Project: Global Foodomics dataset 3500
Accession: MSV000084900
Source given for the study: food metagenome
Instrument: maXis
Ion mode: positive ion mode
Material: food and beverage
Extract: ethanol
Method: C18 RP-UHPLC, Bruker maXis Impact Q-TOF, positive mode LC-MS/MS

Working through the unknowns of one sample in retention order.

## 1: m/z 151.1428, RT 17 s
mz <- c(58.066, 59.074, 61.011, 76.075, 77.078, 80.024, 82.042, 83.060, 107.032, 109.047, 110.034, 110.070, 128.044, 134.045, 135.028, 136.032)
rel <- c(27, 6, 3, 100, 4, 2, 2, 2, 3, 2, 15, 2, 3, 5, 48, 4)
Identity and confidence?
The ion at 76.075 would be the monomer if this is a proton-bound dimer. Fragments with one fitting formula: 76.075 C3H10NO+. Formula: undetermined. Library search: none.

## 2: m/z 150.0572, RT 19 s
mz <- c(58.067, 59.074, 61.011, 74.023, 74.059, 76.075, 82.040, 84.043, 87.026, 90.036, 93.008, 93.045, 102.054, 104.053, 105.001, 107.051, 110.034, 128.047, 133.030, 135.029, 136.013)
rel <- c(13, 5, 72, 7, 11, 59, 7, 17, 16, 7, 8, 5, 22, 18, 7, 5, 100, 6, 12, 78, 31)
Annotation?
The ion is C5H12NO2S+.

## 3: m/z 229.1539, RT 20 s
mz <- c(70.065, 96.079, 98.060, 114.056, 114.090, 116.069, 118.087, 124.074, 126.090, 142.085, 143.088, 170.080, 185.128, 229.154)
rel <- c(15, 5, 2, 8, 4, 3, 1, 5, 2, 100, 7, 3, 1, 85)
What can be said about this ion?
[M]+ of C11H21N2O3; best candidate, uncertain: Tmap, CC(C(=O)N1CCCC1C(=O)[O-])[N+](C)(C)C.
Annotated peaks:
- 229.154 precursor
- 142.085 C7H12NO2+
- 124.074 C7H10NO+
- 114.090 C6H12NO+
- 70.065 C4H8N+
Structure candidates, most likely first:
- Tmap, CC(C(=O)N1CCCC1C(=O)[O-])[N+](C)(C)C as [M]+ (0.69)
- C[N+](C)(C)CCC(=O)N1CCCC1C(=O)O as [M]+ (in silico) (0.03)
- something else (0.28)

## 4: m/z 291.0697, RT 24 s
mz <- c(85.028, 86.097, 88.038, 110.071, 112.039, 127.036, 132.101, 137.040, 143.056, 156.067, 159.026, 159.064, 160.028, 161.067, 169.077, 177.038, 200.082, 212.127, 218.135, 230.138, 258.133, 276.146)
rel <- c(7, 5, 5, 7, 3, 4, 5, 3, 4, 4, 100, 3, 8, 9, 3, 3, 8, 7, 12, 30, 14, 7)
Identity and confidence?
Likely Inosine, O=c1nc[nH]c2c1ncn2C1OC(CO)C(O)C1O (C10H12N4O5, [M+Na]+). Likely class: Purine nucleosides.
Annotated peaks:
- 159.026 C5H4N4NaO+
- 110.071 C5H8N3+
- 88.038 C3H6NO2+
- 85.028 C4H5O2+
Structure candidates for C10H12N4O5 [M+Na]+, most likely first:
- Inosine, O=c1nc[nH]c2c1ncn2C1OC(CO)C(O)C1O (0.74)
- something else (0.26)

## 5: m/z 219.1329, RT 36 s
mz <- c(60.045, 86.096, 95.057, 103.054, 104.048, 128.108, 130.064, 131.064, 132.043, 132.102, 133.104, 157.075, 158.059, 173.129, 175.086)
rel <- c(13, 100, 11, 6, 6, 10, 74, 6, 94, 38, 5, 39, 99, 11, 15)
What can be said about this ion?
Tentatively Serylleucine, CC(C)CC(NC(=O)C(N)CO)C(=O)O or a related isomer (C9H18N2O4, [M+H]+).

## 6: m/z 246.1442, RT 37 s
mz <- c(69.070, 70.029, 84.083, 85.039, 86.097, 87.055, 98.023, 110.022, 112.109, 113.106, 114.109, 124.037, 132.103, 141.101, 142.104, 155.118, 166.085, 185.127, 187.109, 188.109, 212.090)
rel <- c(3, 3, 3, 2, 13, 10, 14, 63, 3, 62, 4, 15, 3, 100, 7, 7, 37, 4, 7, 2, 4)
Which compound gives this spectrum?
Tentatively Asn-Leu, CC(C)CC(NC(=O)C(N)CC(N)=O)C(=O)O or a related isomer (C10H19N3O4, [M+H]+).
Annotated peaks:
- 185.127 C9H17N2O2+
- 166.085 C9H12NO2+
- 155.118 C8H15N2O+
- 141.101 C7H13N2O+
- 113.106 C6H13N2+
- 110.022 C5H4NO2+
- 98.023 C4H4NO2+
- 87.055 C3H7N2O+
- 86.097 C5H12N+
Structure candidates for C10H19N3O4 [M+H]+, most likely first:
- Asn-Leu, CC(C)CC(NC(=O)C(N)CC(N)=O)C(=O)O (0.65)
- Asparaginyl-Isoleucine, CCC(C)C(NC(=O)C(N)CC(N)=O)C(=O)O (0.04)
- something else (0.31)

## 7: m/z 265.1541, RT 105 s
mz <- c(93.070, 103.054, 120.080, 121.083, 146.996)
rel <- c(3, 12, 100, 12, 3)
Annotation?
Tentatively Phenylalanylvaline, CC(C)C(NC(=O)C(N)Cc1ccccc1)C(=O)O or a related isomer (C14H20N2O3, [M+H]+).
Annotated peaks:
- 120.080 C8H10N+
- 103.054 C8H7+
Structure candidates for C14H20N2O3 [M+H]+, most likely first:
- Phenylalanylvaline, CC(C)C(NC(=O)C(N)Cc1ccccc1)C(=O)O (0.53)
- something else (0.47)

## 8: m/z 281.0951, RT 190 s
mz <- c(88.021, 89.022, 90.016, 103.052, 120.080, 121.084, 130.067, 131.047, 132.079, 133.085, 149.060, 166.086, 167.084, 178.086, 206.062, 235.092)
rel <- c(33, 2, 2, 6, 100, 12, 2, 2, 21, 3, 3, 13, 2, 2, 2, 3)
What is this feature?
[M+H]+ of C13H16N2O3S; probably 3-phenyl-2-(1,3-thiazolidine-4-carbonylamino)propanoic acid, O=C(O)C(Cc1ccccc1)NC(=O)C1CSCN1 or a near isomer. Likely class: Carboxylic acids and derivatives.
Annotated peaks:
- 132.079 C9H10N+
- 120.080 C8H10N+
- 88.021 C3H6NS+
Structure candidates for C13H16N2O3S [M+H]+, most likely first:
- 3-phenyl-2-(1,3-thiazolidine-4-carbonylamino)propanoic acid, O=C(O)C(Cc1ccccc1)NC(=O)C1CSCN1 (0.72)
- something else (0.28)

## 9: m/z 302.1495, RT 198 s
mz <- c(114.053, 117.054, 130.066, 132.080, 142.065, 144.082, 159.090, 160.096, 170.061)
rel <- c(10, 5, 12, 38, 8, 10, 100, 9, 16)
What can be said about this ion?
[M+H]+ of C16H19N3O3; probably trp-pro, NC(Cc1c[nH]c2ccccc12)C(=O)N1CCCC1C(=O)O or a near isomer.
Annotated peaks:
- 159.090 C10H11N2+
- 142.065 C10H8N+
- 132.080 C9H10N+
- 117.054 C5H9O3+
Structure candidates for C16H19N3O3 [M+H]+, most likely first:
- trp-pro, NC(Cc1c[nH]c2ccccc12)C(=O)N1CCCC1C(=O)O (0.85)
- something else (0.15)

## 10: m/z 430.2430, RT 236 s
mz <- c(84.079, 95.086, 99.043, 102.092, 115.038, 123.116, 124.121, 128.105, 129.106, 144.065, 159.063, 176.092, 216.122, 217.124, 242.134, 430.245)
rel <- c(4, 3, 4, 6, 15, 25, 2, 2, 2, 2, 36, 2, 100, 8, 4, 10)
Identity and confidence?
Likely COC(=O)CCC(=O)OCCN1C(C)(C)CC(OC(=O)CCC(=O)OC)CC1(C)C (C21H35NO8, [M+H]+).
Annotated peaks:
- 430.245 precursor
- 216.122 C10H18NO4+
- 159.063 C7H11O4+ (piece *CCOC(=O)CCC(=O)OC)
- 123.116 C9H15+
- 115.038 C5H7O3+ (piece *C(=O)CCC(=O)OC)
Structure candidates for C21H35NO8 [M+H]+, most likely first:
- COC(=O)CCC(=O)OCCN1C(C)(C)CC(OC(=O)CCC(=O)OC)CC1(C)C (0.78)
- something else (0.22)

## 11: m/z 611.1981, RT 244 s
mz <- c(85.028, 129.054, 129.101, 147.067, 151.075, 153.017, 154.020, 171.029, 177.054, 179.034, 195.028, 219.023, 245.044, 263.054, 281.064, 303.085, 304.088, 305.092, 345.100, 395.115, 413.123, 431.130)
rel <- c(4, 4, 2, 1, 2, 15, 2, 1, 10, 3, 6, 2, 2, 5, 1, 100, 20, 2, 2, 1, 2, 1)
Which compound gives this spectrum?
Tentatively Hesperidin, COc1ccc(C2CC(=O)c3c(O)cc(OC4OC(COC5OC(C)C(O)C(O)C5O)C(O)C(O)C4O)cc3O2)cc1O or a related isomer (C28H34O15, [M+H]+).
Annotated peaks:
- 303.085 C16H15O6+
- 263.054 C13H11O6+
- 195.028 C9H7O5+
- 177.054 C10H9O3+
- 153.017 C7H5O4+
- 129.054 C6H9O3+
Structure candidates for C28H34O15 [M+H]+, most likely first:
- Hesperidin, COc1ccc(C2CC(=O)c3c(O)cc(OC4OC(COC5OC(C)C(O)C(O)C5O)C(O)C(O)C4O)cc3O2)cc1O (0.52)
- Neohesperidin, COc1ccc(C2CC(=O)c3c(O)cc(OC4OC(CO)C(O)C(O)C4OC4OC(C)C(O)C(O)C4O)cc3O2)cc1O (0.15)
- something else (0.33)

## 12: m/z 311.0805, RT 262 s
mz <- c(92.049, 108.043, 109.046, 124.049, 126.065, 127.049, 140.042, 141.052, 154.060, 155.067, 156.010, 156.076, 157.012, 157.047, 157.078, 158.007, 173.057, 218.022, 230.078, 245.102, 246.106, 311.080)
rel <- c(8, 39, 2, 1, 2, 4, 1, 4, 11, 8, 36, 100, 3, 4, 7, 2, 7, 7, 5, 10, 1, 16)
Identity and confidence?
Likely Sulfadimethoxine, COc1cc(NS(=O)(=O)c2ccc(N)cc2)nc(OC)n1 (C12H14N4O4S, [M+H]+). Likely class: Benzene and substituted derivatives.
Annotated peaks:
- 311.080 precursor
- 245.102 C12H13N4O2+
- 218.022 C6H8N3O4S+ (piece *S(=O)(=O)Nc1cc(OC)nc(OC)n1)
- 156.076 C6H10N3O2+ (piece *Nc1cc(OC)nc(OC)n1)
- 156.010 C6H6NO2S+ (piece *S(=O)(=O)c1ccc(N)cc1)
- 154.060 C6H8N3O2+ (piece *Nc1cc(OC)nc(OC)n1)
- 108.043 C6H6NO+
- 92.049 C6H6N+ (piece *c1ccc(N)cc1)
Structure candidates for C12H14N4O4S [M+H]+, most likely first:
- Sulfadimethoxine, COc1cc(NS(=O)(=O)c2ccc(N)cc2)nc(OC)n1 (0.79)
- sulphamoprine, COc1cc(OC)nc(NS(=O)(=O)c2ccc(N)cc2)n1 (0.09)
- Sulfadoxine, COc1ncnc(NS(=O)(=O)c2ccc(N)cc2)c1OC (0.05)
- something else (0.07)

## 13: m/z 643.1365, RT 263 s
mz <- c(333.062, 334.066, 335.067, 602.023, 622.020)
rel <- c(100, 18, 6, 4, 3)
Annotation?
Tentative composition C24H28N8NaO8S2+.

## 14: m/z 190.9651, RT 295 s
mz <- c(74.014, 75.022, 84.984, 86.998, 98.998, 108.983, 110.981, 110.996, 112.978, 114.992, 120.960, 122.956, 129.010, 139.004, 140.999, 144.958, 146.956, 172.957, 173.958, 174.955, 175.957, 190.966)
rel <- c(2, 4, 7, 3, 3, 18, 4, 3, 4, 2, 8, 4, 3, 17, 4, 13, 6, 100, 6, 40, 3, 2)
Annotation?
Likely formula C7H4Cl2O2 ([M+H]+, ion C7H5Cl2O2+).

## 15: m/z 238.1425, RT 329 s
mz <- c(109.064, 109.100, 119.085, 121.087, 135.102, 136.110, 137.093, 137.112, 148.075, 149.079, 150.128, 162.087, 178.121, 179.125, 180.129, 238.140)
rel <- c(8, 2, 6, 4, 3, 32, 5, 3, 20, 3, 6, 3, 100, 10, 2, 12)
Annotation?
Likely formula C13H19NO3 ([M+H]+, ion C13H20NO3+).
Annotated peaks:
- 238.140 precursor
- 178.121 C11H16NO+
- 150.128 C10H16N+
- 148.075 C9H10NO+
- 136.110 C9H14N+
- 119.085 C9H11+
- 109.064 C7H9O+

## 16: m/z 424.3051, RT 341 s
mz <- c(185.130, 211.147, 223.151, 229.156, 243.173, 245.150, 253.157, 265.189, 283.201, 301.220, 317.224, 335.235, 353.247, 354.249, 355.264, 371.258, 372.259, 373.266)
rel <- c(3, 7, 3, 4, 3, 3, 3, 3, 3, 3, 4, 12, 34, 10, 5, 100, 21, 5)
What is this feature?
Tentative composition C24H42NO5+. A better scan would help confirm this.

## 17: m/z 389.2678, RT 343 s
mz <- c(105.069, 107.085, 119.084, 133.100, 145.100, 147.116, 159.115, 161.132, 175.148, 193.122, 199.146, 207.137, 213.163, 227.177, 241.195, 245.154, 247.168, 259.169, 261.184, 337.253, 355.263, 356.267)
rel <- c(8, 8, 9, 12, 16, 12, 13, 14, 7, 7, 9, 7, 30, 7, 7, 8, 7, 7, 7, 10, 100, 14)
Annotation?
The ion is C24H37O4+.

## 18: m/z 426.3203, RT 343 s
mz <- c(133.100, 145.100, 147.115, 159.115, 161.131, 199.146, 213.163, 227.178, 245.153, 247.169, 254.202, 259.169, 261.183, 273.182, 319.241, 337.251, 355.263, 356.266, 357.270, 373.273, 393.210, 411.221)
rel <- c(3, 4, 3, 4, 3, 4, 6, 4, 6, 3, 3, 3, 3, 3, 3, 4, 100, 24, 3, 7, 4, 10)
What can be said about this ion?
The ion is C24H44NO5+. A better scan would help confirm this.

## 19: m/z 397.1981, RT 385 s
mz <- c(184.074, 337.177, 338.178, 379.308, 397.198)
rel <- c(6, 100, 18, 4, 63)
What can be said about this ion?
Tentative composition C22H30NaO5+.

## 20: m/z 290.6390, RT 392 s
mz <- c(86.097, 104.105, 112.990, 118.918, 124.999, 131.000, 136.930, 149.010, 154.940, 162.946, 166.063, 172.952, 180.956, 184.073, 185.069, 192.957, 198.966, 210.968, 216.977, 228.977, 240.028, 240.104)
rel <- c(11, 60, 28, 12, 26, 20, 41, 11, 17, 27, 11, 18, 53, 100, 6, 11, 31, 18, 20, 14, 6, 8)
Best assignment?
Fragments with one fitting formula: 86.097 C5H12N+. Formula: undetermined. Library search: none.

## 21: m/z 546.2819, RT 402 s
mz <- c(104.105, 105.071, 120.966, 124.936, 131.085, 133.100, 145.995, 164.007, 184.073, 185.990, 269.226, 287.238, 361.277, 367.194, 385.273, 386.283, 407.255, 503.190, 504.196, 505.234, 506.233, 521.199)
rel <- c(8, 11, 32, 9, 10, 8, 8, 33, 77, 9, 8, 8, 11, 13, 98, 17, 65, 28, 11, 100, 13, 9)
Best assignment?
Tentative composition C26H45NO9P+.

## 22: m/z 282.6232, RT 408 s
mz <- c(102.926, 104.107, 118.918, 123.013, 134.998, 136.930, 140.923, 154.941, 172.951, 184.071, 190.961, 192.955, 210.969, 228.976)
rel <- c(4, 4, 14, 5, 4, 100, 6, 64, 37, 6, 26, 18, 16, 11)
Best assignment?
Likely inorganic or metal-containing ion.
